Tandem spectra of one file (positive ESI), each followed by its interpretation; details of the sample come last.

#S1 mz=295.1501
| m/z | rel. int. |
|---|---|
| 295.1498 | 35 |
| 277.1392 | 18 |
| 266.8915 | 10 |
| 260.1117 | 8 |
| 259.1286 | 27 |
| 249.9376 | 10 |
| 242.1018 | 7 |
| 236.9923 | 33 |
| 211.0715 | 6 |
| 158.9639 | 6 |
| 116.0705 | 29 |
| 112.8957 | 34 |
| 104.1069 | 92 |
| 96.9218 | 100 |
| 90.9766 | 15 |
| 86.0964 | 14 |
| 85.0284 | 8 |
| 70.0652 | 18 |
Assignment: Ion C11H23N2O7+, likely [M+H]+ of C11H22N2O7; structure open. Class: Carboxylic acids and derivatives. A better scan would help confirm this. tR 0.2 min.
Possible structures for C11H22N2O7 [M+H]+ (probability): NCCCC(NCC(=O)C(O)C(O)C(O)CO)C(=O)O 13%; NC(CCCNCC(=O)C(O)C(O)C(O)CO)C(=O)O (in silico) 10%; NC(CCCNCC1(O)OCC(O)C(O)C1O)C(=O)O 3%; none of these 74%
Assigned peaks: m/z 295.1498 C11H23N2O7+ (precursor); m/z 277.1392 C11H21N2O6+ (H2O lost); m/z 260.1117 C11H18NO6+ (H2O + NH3 lost); m/z 259.1286 C11H19N2O5+ (2 H2O lost); m/z 242.1018 C11H16NO5+ (2 H2O + NH3 lost); m/z 211.0715 C9H11N2O4+ (C2H12O3 lost); m/z 116.0705 C5H10NO2+; m/z 104.1069 C5H14NO+; m/z 86.0964 C5H12N+; m/z 85.0284 C4H5O2+; m/z 70.0652 C4H8N+

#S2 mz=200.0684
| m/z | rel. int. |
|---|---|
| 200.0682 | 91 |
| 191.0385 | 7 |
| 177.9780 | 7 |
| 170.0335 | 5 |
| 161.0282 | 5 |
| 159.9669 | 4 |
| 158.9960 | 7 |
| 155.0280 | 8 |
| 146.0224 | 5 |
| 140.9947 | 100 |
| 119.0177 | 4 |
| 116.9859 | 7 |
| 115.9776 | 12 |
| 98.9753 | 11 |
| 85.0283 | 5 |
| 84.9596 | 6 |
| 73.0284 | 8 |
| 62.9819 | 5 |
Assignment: Ion C7H15KNO3+, likely [M+K]+ of C7H15NO3; structure open. This ion alone may not settle the call. tR 0.3 min.
Assigned peaks: m/z 200.0682 C7H15KNO3+ (precursor); m/z 140.9947 C4H6KO3+ (C3H9N lost); m/z 85.0283 C4H5O2+; m/z 73.0284 C3H5O2+

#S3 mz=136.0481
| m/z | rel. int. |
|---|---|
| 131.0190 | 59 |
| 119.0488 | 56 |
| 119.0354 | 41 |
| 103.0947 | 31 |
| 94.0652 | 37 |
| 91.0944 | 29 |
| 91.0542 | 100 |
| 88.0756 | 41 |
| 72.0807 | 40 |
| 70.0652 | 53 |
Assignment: Composition C4H7N3NaO+; not identified further. This ion alone may not settle the call. tR 0.3 min.

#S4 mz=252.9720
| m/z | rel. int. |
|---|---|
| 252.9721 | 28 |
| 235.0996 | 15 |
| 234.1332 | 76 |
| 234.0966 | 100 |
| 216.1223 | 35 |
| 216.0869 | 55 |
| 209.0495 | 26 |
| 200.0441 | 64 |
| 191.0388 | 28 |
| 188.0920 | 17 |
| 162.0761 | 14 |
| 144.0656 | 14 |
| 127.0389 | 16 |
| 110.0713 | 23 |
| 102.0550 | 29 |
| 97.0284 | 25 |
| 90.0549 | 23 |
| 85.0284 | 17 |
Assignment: No confident formula. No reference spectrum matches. tR 0.3 min.

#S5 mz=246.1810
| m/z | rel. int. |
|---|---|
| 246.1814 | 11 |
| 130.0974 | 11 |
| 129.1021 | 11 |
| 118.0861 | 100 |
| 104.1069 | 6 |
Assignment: Ion formula probably C11H24N3O3+. This ion alone may not settle the call. tR 0.3 min.
Assigned peaks: m/z 246.1814 C11H24N3O3+ (precursor); m/z 130.0974 C5H12N3O+; m/z 129.1021 C6H13N2O+; m/z 118.0861 C5H12NO2+; m/z 104.1069 C5H14NO+

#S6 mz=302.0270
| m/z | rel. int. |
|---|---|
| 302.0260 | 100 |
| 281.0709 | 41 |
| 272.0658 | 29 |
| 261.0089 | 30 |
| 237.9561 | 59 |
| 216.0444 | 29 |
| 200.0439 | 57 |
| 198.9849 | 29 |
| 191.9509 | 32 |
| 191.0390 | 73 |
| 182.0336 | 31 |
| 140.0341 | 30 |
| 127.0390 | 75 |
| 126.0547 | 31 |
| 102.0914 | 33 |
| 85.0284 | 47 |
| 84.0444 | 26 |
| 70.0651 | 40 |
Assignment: Composition C9H13KNO8+; not identified further. This ion alone may not settle the call. tR 0.4 min.

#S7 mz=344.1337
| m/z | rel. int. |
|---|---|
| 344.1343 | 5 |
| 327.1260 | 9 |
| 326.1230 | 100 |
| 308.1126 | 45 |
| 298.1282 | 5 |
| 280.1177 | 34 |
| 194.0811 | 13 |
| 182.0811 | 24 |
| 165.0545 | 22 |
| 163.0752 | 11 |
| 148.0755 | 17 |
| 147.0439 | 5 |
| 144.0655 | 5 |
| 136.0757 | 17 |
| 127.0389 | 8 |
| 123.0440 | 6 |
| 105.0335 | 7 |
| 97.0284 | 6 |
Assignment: [M+H]+ of C15H21NO8; probably N-Fructosyl tyrosine, O=C(O)C(Cc1ccc(O)cc1)NCC1(O)OC(CO)C(O)C1O or a near isomer. tR 0.4 min.
Possible structures for C15H21NO8 [M+H]+ (probability): N-(1-deoxy-fructopyranos-1-yl)-tyrosine betaine, O=C(O)C(Cc1ccc(O)cc1)NCC1(O)OCC(O)C(O)C1O 18%; N-Fructosyl tyrosine, O=C(O)C(Cc1ccc(O)cc1)NCC1(O)OC(CO)C(O)C1O 17%; O=C(O)C(Cc1ccc(O)cc1)NCC(=O)C(O)C(O)C(O)CO 3%; none of these 62%
Assigned peaks: m/z 344.1343 C15H22NO8+ (precursor); m/z 326.1230 C15H20NO7+ (H2O lost); m/z 308.1126 C15H18NO6+ (2 H2O lost); m/z 298.1282 C14H20NO6+ (CH2O2 lost); m/z 280.1177 C14H18NO5+ (CH2O2 + H2O lost); m/z 194.0811 C10H12NO3+; m/z 182.0811 C9H12NO3+; m/z 165.0545 C9H9O3+; m/z 163.0752 C10H11O2+; m/z 148.0755 C9H10NO+; m/z 147.0439 C9H7O2+; m/z 144.0655 C6H10NO3+; m/z 136.0757 C8H10NO+; m/z 127.0389 C6H7O3+; m/z 123.0440 C7H7O2+; m/z 105.0335 C7H5O+; m/z 97.0284 C5H5O2+

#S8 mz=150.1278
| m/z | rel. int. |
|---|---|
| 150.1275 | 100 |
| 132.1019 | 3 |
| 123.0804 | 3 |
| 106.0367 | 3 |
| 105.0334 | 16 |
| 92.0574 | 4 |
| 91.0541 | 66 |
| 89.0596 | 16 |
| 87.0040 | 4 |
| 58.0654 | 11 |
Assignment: Composition C10H16N+; not identified further. A better scan would help confirm this. tR 0.5 min.
Assigned peaks: m/z 150.1275 C10H16N+ (precursor); m/z 91.0541 C7H7+ (C3H9N lost); m/z 58.0654 C3H8N+ (C7H8 lost)

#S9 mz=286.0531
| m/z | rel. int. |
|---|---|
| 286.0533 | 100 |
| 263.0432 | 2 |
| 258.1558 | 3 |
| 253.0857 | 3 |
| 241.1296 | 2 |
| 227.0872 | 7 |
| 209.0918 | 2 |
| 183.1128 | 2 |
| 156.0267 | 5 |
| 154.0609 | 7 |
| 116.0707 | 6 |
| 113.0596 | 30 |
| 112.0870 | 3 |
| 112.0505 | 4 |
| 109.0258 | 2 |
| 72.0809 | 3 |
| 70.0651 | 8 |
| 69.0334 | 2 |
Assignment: Ion formula probably C9H13NNaO8+. This ion alone may not settle the call. tR 0.5 min.
Assigned peaks: m/z 286.0533 C9H13NNaO8+ (precursor); m/z 156.0267 C4H7NNaO4+; m/z 116.0707 C5H10NO2+; m/z 113.0596 C6H9O2+; m/z 109.0258 C4H6NaO2+; m/z 72.0809 C4H10N+; m/z 70.0651 C4H8N+; m/z 69.0334 C4H5O+

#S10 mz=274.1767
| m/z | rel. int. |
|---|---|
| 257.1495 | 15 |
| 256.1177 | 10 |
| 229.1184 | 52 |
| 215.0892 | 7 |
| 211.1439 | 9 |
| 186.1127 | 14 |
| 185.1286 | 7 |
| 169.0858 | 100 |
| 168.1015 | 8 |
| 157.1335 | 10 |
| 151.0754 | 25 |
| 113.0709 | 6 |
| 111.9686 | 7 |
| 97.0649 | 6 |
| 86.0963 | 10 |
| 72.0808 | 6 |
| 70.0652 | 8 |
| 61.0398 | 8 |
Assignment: Neutral losses: NH3 to 257.1495, C2H7N to 229.1184. Formula candidates: C12H24N3O4+ (score 0.64, explains 88%). Top candidate: [M+H]+ of C12H23N3O4. Assuming C12H24N3O4+: peaks explained: 257.1495 C12H21N2O4+, 229.1184 C10H17N2O4+, 211.1439 C11H19N2O2+, 186.1127 C9H16NO3+, 185.1286 C9H17N2O2+, 169.0858 C9H13O3+, 168.1015 C9H14NO2+, 157.1335 C8H17N2O+, 151.0754 C9H11O2+, 113.0709 C5H9N2O+, 97.0649 C6H9O+, 86.0963 C5H12N+, 72.0808 C4H10N+, 70.0652 C4H8N+. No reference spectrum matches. tR 0.6 min.

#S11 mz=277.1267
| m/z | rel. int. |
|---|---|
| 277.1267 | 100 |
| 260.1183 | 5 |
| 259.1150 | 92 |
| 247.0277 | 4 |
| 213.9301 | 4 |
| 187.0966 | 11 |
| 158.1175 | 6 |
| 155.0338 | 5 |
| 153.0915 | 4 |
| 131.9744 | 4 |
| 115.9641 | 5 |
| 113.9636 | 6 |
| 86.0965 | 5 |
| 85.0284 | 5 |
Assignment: Neutral losses: H2O to 259.1150. By mass alone: 158.1175 C8H16NO2+, 86.0965 C5H12N+, 85.0284 C4H5O2+. No confident formula. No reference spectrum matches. tR 0.7 min.

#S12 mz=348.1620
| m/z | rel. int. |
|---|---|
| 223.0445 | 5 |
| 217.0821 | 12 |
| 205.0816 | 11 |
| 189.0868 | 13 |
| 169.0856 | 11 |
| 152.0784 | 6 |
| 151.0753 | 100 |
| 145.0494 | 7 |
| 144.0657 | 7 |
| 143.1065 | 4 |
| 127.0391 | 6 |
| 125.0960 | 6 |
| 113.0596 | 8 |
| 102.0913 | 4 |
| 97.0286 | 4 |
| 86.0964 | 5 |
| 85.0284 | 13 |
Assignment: By mass alone: 151.0753 C9H11O2+, 145.0494 C6H9O4+, 144.0657 C6H10NO3+, 127.0391 C6H7O3+, 125.0960 C8H13O+, 113.0596 C6H9O2+, 86.0964 C5H12N+, 85.0284 C4H5O2+. No confident formula. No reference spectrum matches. tR 0.9 min.

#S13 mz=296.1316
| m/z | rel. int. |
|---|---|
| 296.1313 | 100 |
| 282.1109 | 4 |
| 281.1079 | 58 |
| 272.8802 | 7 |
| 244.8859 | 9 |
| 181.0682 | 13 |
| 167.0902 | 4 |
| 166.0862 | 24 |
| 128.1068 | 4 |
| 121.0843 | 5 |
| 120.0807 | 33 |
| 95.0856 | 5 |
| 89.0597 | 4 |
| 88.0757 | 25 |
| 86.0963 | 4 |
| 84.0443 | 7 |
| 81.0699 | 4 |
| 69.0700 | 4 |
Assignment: Formula candidates: C15H22NO3S+ (score 0.55, explains 77%). Top candidate: [M+H]+ of C15H21NO3S. Assuming C15H22NO3S+: assigned ions: 181.0682 C10H13OS+, 166.0862 C9H12NO2+, 128.1068 C7H14NO+, 120.0807 C8H10N+, 95.0856 C7H11+, 88.0757 C4H10NO+, 86.0963 C5H12N+, 84.0443 C4H6NO+, 81.0699 C6H9+, 69.0700 C5H9+. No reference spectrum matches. tR 1.2 min.

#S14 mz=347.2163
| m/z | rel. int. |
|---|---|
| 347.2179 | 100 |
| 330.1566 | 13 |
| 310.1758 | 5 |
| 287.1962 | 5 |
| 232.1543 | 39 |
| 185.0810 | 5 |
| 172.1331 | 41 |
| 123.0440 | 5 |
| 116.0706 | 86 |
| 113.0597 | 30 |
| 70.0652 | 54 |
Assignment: By mass alone: 172.1331 C9H18NO2+, 123.0440 C7H7O2+, 116.0706 C5H10NO2+, 113.0597 C6H9O2+, 70.0652 C4H8N+. No confident formula. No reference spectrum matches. tR 1.4 min.

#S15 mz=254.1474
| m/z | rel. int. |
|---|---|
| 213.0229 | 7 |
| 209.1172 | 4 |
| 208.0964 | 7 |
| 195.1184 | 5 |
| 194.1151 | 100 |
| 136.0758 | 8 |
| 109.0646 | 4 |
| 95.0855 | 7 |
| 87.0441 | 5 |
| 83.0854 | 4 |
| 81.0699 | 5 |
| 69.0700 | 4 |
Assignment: By mass alone: 95.0855 C7H11+, 87.0441 C4H7O2+. No confident formula. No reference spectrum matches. tR 1.4 min.

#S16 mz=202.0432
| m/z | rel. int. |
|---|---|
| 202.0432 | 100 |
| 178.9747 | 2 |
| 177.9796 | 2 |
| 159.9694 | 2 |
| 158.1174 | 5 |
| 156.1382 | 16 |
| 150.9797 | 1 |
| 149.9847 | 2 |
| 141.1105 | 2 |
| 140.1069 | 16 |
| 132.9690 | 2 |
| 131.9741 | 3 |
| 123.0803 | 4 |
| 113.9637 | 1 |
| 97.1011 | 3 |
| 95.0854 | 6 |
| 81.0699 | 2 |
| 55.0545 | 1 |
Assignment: No confident formula. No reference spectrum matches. tR 1.7 min.

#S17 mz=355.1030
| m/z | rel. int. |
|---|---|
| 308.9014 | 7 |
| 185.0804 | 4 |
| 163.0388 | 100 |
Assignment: [M+H]+ of C16H18O9, probably Chlorogenic Acid, O=C(C=Cc1ccc(O)c(O)c1)OC1CC(O)(C(=O)O)CC(O)C1O. Class: Cinnamic acids and derivatives. tR 1.9 min.
Possible structures for C16H18O9 [M+H]+ (probability): Chlorogenic Acid, O=C(C=Cc1ccc(O)c(O)c1)OC1CC(O)(C(=O)O)CC(O)C1O 82%; Cryptochlorogenic acid, O=C(C=Cc1ccc(O)c(O)c1)OC1C(O)CC(O)(C(=O)O)CC1O 4%; none of these 14%
Assigned peaks: m/z 185.0804 C9H13O4+; m/z 163.0388 C9H7O3+ caffeoyl acylium

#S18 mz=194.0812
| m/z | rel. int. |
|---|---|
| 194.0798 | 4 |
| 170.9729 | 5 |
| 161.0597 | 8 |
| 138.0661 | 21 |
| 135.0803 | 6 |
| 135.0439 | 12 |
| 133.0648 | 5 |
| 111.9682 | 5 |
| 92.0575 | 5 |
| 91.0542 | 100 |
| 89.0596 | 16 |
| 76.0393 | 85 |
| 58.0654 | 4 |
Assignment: [M+H]+ of C10H11NO3, probably Phenylacetylglycine, O=C(O)CNC(=O)Cc1ccccc1. Class: Carboxylic acids and derivatives. tR 1.9 min.
Possible structures for C10H11NO3 [M+H]+ (probability): Phenylacetylglycine, O=C(O)CNC(=O)Cc1ccccc1 88%; none of these 12%
Assigned peaks: m/z 194.0798 C10H12NO3+ (precursor); m/z 135.0803 C9H11O+ (CHNO2 lost); m/z 135.0439 C8H7O2+ (C2H5NO lost); m/z 133.0648 C9H9O+ (CH3NO2 lost); m/z 91.0542 C7H7+ benzyl/tropylium; m/z 89.0596 C4H9O2+; m/z 76.0393 C2H6NO2+; m/z 58.0654 C3H8N+

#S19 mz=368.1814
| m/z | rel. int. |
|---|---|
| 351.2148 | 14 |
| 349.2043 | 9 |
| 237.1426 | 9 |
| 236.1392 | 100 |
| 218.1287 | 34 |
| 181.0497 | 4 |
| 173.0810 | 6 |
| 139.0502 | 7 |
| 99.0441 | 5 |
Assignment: Ion C17H26N3O6+, likely [M+H]+ of C17H25N3O6; structure open. tR 3.2 min.
Possible structures for C17H25N3O6 [M+H]+ (probability): CCCCCC(O)c1cnc2ccn(C3OC(CO)C(O)C3O)c(=O)n12 (in silico) 15%; none of these 85%
Assigned peaks: m/z 236.1392 C12H18N3O2+; m/z 218.1287 C12H16N3O+; m/z 181.0497 C9H9O4+; m/z 173.0810 C8H13O4+; m/z 139.0502 C6H7N2O2+; m/z 99.0441 C5H7O2+

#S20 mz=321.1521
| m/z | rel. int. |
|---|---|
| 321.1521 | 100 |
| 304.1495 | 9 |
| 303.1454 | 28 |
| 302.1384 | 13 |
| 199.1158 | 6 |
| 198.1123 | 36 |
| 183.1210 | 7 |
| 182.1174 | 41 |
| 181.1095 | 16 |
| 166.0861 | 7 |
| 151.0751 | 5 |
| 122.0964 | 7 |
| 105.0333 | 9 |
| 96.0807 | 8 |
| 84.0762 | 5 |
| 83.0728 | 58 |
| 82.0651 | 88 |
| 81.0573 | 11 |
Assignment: By mass alone: 122.0964 C8H12N+, 96.0807 C6H10N+, 82.0651 C5H8N+. No confident formula. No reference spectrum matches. tR 3.5 min.

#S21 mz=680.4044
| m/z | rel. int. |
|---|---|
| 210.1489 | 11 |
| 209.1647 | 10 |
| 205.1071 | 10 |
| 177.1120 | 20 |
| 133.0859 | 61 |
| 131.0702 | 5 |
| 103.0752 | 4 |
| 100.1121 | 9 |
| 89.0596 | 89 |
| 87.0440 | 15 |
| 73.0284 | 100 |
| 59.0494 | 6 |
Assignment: Ion C29H62NO16+, likely [M+NH4]+ of C29H58O16; structure open. Class: Carboxylic acids and derivatives. tR 3.7 min.
Possible structures for C29H58O16 [M+NH4]+ (probability): O=COCCOCCOCCOCCOCCOCCOCCOCCOCCOCCOCCOCCOCCOCCO (in silico) 18%; O=C(O)CCOCCOCCOCCOCCOCCOCCOCCOCCOCCOCCOCCOCCOCCO 7%; COC(=O)COCCOCCOCCOCCOCCOCCOCCOCCOCCOCCOCCOCCOCCO 4%; none of these 71%
Assigned peaks: m/z 210.1489 C12H20NO2+; m/z 205.1071 C9H17O5+; m/z 177.1120 C8H17O4+; m/z 133.0859 C6H13O3+; m/z 131.0702 C6H11O3+; m/z 103.0752 C5H11O2+; m/z 89.0596 C4H9O2+; m/z 87.0440 C4H7O2+; m/z 73.0284 C3H5O2+; m/z 59.0494 C3H7O+

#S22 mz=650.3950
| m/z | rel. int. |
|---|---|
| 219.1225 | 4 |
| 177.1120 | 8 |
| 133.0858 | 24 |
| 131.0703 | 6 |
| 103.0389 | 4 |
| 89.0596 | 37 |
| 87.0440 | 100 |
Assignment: [M+NH4]+ of C28H56O15, probably CC(=O)OCCOCCOCCOCCOCCOCCOCCOCCOCCOCCOCCOCCOCCO. Class: Carboxylic acids and derivatives. tR 3.7 min.
Possible structures for C28H56O15 [M+NH4]+ (probability): CC(=O)OCCOCCOCCOCCOCCOCCOCCOCCOCCOCCOCCOCCOCCO 75%; none of these 25%
Assigned peaks: m/z 219.1225 C10H19O5+; m/z 177.1120 C8H17O4+; m/z 133.0858 C6H13O3+; m/z 131.0703 C6H11O3+; m/z 103.0389 C4H7O3+; m/z 89.0596 C4H9O2+; m/z 87.0440 C4H7O2+

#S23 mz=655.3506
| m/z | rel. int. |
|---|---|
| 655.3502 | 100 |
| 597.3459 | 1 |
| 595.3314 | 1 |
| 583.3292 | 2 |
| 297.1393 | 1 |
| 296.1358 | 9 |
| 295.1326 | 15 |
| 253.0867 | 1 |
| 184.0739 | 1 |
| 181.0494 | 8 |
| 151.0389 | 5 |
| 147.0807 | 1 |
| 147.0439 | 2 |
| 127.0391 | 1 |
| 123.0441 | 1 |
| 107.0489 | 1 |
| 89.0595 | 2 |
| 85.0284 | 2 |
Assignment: [M+Na]+ of C28H56O15, probably CC(=O)OCCOCCOCCOCCOCCOCCOCCOCCOCCOCCOCCOCCOCCO. Class: Carboxylic acids and derivatives. This ion alone may not settle the call. tR 3.7 min.
Assigned peaks: m/z 655.3502 C28H56NaO15+ (precursor); m/z 583.3292 C25H52NaO13+ (C3H4O2 lost); m/z 295.1326 C19H19O3+; m/z 253.0867 C16H13O3+; m/z 181.0494 C9H9O4+; m/z 151.0389 C8H7O3+; m/z 147.0807 C10H11O+; m/z 147.0439 C9H7O2+; m/z 127.0391 C6H7O3+; m/z 123.0441 C7H7O2+; m/z 107.0489 C7H7O+; m/z 89.0595 C4H9O2+; m/z 85.0284 C4H5O2+

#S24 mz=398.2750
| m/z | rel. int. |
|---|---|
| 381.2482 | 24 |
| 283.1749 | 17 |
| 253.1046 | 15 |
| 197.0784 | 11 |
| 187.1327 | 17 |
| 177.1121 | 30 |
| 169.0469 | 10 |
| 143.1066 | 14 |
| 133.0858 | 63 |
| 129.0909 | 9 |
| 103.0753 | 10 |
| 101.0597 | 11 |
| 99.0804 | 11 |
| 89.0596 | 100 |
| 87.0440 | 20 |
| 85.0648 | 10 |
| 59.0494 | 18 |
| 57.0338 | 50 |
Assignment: Ion C18H40NO8+, likely [M+NH4]+ of C18H36O8; structure open. A better scan would help confirm this. tR 3.8 min.
Assigned peaks: m/z 381.2482 C18H37O8+ (NH3 lost); m/z 283.1749 C12H27O7+; m/z 187.1327 C10H19O3+; m/z 177.1121 C8H17O4+; m/z 143.1066 C8H15O2+; m/z 133.0858 C6H13O3+; m/z 129.0909 C7H13O2+; m/z 103.0753 C5H11O2+; m/z 101.0597 C5H9O2+; m/z 99.0804 C6H11O+; m/z 89.0596 C4H9O2+; m/z 87.0440 C4H7O2+; m/z 85.0648 C5H9O+; m/z 59.0494 C3H7O+; m/z 57.0338 C3H5O+

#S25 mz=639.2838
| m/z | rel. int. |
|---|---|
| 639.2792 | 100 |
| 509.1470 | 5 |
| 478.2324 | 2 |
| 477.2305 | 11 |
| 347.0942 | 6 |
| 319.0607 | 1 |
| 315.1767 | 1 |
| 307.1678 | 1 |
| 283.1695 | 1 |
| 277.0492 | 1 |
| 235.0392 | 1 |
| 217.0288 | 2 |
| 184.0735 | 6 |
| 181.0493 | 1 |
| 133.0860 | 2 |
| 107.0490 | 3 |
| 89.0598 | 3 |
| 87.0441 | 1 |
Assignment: Neutral losses: C6H10O5 to 477.2305. By mass alone: 133.0860 C6H13O3+, 107.0490 C7H7O+, 89.0598 C4H9O2+, 87.0441 C4H7O2+. No confident formula. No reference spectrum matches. tR 4.0 min.

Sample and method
Source given for the study: built environment
Acquired on: Q Exactive
Study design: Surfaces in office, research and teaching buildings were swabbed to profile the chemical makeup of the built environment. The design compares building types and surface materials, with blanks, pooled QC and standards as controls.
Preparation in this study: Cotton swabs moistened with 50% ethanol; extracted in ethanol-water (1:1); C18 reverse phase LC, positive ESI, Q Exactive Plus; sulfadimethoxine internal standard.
Material: metal surface swab
Method: C18 positive ESI Q Exactive Plus
Setting: office building
Surface location: microwave handle
Extract: 50% ethanol
Title: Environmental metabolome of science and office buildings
Tags: built environment
